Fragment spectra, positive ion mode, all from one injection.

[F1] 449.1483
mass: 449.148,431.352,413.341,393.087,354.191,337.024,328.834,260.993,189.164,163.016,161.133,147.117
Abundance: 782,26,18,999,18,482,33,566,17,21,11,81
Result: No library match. Ranked ion formulas (unconfirmed): C19H31O8P2+ (score 0.33, explains 84%); C24H27NaO5P+ (score 0.12, explains 84%). Mass differences fit C4H8 to 393.087. By mass alone: 147.117 C11H15+. RT = 295 s

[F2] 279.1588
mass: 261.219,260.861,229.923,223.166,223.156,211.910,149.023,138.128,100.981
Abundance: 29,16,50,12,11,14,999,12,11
label: -,-,-,-,-,-,C8H5O3+,-,-
Result: C16H23O4+; most likely C16H22O4 as [M+H]+. No structure assigned. RT = 297 s.
Chance of each structure for C16H22O4 [M+H]+: Dibutyl phthalate, CCCCOC(=O)c1ccccc1C(=O)OCCCC (30%); MEHP, CCCCC(CC)COC(=O)c1ccccc1C(=O)O (11%); Diisobutyl phthalate, CC(C)COC(=O)c1ccccc1C(=O)OCC(C)C (10%); Octyl hydrogen phthalate, CCCCCCCCOC(=O)c1ccccc1C(=O)O (6%); none of these (43%)

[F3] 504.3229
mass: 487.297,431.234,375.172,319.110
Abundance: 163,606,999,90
label: C29H44O4P+ (loss of NH3),C25H36O4P+ (loss of C4H11N),C21H28O4P+,C17H20O4P+
Result: Tentative composition C29H47NO4P+. RT = 303 s.
Chance of each structure for C29H43O4P [M+NH4]+: CC(C)(C)c1cc2c(c(C(C)(C)C)c1)OP(=O)(O)Oc1c(cc(C(C)(C)C)cc1C(C)(C)C)C2 (47%); none of these (53%)

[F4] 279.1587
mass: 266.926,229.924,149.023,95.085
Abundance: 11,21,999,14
label: -,-,C8H5O3+,-
Result: C16H23O4+; most likely C16H22O4 as [M+H]+. No structure assigned. Likely class: Benzene and substituted derivatives. RT = 307 s.
Chance of each structure for C16H22O4 [M+H]+: Dibutyl phthalate, CCCCOC(=O)c1ccccc1C(=O)OCCCC (30%); Octyl hydrogen phthalate, CCCCCCCCOC(=O)c1ccccc1C(=O)O (6%); Diisobutyl phthalate, CC(C)COC(=O)c1ccccc1C(=O)OCC(C)C (6%); none of these (58%)

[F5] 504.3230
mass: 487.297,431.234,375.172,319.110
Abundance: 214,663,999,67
label: C29H44O4P+ (loss of NH3),C25H36O4P+ (loss of C4H11N),C21H28O4P+,C17H20O4P+
Result: Tentative composition C29H47NO4P+. RT = 311 s.
Chance of each structure for C29H43O4P [M+NH4]+: CC(C)(C)c1cc2c(c(C(C)(C)C)c1)OP(=O)(O)Oc1c(cc(C(C)(C)C)cc1C(C)(C)C)C2 (47%); none of these (53%)

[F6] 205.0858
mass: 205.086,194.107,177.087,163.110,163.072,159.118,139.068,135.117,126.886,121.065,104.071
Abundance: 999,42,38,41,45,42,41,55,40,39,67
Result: Tentative composition C12H13O3+. This scan alone may not settle the call. RT = 315 s

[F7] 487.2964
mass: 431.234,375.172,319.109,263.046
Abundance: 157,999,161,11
label: C25H36O4P+ (loss of C4H8),C21H28O4P+,C17H20O4P+,-
Result: Tentatively CC(C)(C)c1cc2c(c(C(C)(C)C)c1)OP(=O)(O)Oc1c(cc(C(C)(C)C)cc1C(C)(C)C)C2 (C29H43O4P, [M+H]+). Likely class: Organic phosphoric acids and derivatives. RT = 317 s.
Chance of each structure for C29H43O4P [M+H]+: CC(C)(C)c1cc2c(c(C(C)(C)C)c1)OP(=O)(O)Oc1c(cc(C(C)(C)C)cc1C(C)(C)C)C2 (53%); CC(C)(C)c1ccc2c(C(C)(C)C)c1Cc1c(C(C)(C)C)ccc(c1C(C)(C)C)OP(=O)(O)O2 (4%); COP1(=O)Oc2c(cc(C(C)(C)C)cc2C(C)(C)C)-c2cc(C(C)(C)C)cc(C(C)(C)C)c2O1 (4%); CC(C)(C)c1cc2c(c(C(C)(C)C)c1)Cc1c(cc(C(C)(C)C)cc1C(C)(C)C)OP(=O)(O)O2 (4%); none of these (35%)

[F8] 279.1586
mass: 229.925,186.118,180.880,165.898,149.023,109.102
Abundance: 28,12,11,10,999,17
label: -,-,-,-,C8H5O3+,-
Result: C16H23O4+; most likely C16H22O4 as [M+H]+. No structure assigned. RT = 318 s.
Chance of each structure for C16H22O4 [M+H]+: Dibutyl phthalate, CCCCOC(=O)c1ccccc1C(=O)OCCCC (30%); Diisobutyl phthalate, CC(C)COC(=O)c1ccccc1C(=O)OCC(C)C (8%); MEHP, CCCCC(CC)COC(=O)c1ccccc1C(=O)O (5%); Octyl hydrogen phthalate, CCCCCCCCOC(=O)c1ccccc1C(=O)O (5%); none of these (52%)

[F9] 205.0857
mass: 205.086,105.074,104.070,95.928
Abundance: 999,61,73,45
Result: Tentative composition C12H13O3+. This scan alone may not settle the call. RT = 325 s

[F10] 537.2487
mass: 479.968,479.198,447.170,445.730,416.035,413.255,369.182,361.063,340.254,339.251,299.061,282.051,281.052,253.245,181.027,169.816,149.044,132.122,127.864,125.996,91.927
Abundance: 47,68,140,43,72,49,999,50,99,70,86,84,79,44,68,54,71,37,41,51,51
label: -,-,C29H23N2O3+ (loss of C3H10N2O),-,-,-,C24H23N3O+•,-,-,-,-,C14H8N3O4+,-,-,-,-,-,-,-,-,-
Result: Tentative composition C32H33N4O4+. The call may need more than this one scan. RT = 326 s.
Chance of each structure for C16H16N2O2 [2M+H]+: Rugulovasine B, CNC1Cc2c[nH]c3cccc(c23)C12C=C(C)C(=O)O2 (24%); CC1=CC2(O)c3cccc4[nH]cc(c34)CC2N(C)C1=O (6%); none of these (70%)

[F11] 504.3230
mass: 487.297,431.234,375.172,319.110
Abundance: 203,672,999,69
label: C29H44O4P+ (loss of NH3),C25H36O4P+ (loss of C4H11N),C21H28O4P+,C17H20O4P+
Result: Tentative composition C29H47NO4P+. RT = 333 s.
Chance of each structure for C29H43O4P [M+NH4]+: CC(C)(C)c1cc2c(c(C(C)(C)C)c1)OP(=O)(O)Oc1c(cc(C(C)(C)C)cc1C(C)(C)C)C2 (47%); none of these (53%)

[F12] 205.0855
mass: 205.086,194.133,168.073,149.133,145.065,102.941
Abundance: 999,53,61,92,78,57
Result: Tentative composition C12H13O3+. RT = 337 s

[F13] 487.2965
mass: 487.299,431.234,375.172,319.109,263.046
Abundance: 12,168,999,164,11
label: precursor,C25H36O4P+ (loss of C4H8),C21H28O4P+,C17H20O4P+,-
Result: Tentatively CC(C)(C)c1cc2c(c(C(C)(C)C)c1)OP(=O)(O)Oc1c(cc(C(C)(C)C)cc1C(C)(C)C)C2 (C29H43O4P, [M+H]+). Likely class: Organic phosphoric acids and derivatives. RT = 339 s.
Chance of each structure for C29H43O4P [M+H]+: CC(C)(C)c1cc2c(c(C(C)(C)C)c1)OP(=O)(O)Oc1c(cc(C(C)(C)C)cc1C(C)(C)C)C2 (54%); CC(C)(C)c1ccc2c(C(C)(C)C)c1Cc1c(C(C)(C)C)ccc(c1C(C)(C)C)OP(=O)(O)O2 (4%); COP1(=O)Oc2c(cc(C(C)(C)C)cc2C(C)(C)C)-c2cc(C(C)(C)C)cc(C(C)(C)C)c2O1 (4%); CC(C)(C)c1cc2c(c(C(C)(C)C)c1)Cc1c(cc(C(C)(C)C)cc1C(C)(C)C)OP(=O)(O)O2 (4%); none of these (34%)

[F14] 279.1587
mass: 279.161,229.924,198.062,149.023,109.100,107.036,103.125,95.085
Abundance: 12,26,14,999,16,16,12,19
label: precursor,-,-,C8H5O3+,-,-,-,-
Result: C16H23O4+; most likely C16H22O4 as [M+H]+. No structure assigned. RT = 340 s.
Chance of each structure for C16H22O4 [M+H]+: Dibutyl phthalate, CCCCOC(=O)c1ccccc1C(=O)OCCCC (30%); Diisobutyl phthalate, CC(C)COC(=O)c1ccccc1C(=O)OCC(C)C (8%); MEHP, CCCCC(CC)COC(=O)c1ccccc1C(=O)O (5%); Octyl hydrogen phthalate, CCCCCCCCOC(=O)c1ccccc1C(=O)O (5%); none of these (52%)

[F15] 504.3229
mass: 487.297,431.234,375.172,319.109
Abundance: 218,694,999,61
label: C29H44O4P+ (loss of NH3),C25H36O4P+ (loss of C4H11N),C21H28O4P+,C17H20O4P+
Result: Tentative composition C29H47NO4P+. RT = 343 s.
Chance of each structure for C29H43O4P [M+NH4]+: CC(C)(C)c1cc2c(c(C(C)(C)C)c1)OP(=O)(O)Oc1c(cc(C(C)(C)C)cc1C(C)(C)C)C2 (47%); none of these (53%)

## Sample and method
Organism or sample type: Homo sapiens
MS platform: LTQ Velos ETD
Study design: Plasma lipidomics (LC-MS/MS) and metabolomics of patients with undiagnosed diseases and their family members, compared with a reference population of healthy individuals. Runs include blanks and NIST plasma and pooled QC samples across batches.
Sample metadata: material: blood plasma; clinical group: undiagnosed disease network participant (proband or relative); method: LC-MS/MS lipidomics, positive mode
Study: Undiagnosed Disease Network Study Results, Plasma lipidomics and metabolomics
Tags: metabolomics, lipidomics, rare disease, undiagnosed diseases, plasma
